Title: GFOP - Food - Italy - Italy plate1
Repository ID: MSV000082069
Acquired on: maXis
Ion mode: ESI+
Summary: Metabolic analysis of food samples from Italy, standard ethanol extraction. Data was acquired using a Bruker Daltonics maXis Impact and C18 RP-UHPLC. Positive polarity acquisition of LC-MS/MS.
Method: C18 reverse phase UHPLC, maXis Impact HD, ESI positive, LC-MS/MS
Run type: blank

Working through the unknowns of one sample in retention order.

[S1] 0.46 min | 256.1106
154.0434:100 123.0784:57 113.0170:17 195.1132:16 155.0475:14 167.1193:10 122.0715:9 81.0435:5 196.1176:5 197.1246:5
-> Candidate ion formulas, none certain: C11H18N3O2S+ (score 0.40, explains 70%).

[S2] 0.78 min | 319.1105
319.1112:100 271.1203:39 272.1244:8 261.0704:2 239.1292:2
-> Candidate ion formulas, none certain: C16H19N2O3S+ (score 0.46, explains 73%).

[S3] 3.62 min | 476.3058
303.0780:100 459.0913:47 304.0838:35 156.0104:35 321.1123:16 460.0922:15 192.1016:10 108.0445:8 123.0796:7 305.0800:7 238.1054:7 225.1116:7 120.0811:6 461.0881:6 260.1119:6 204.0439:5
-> By mass alone: 120.0811 C8H10N+, 108.0445 C6H6NO+.
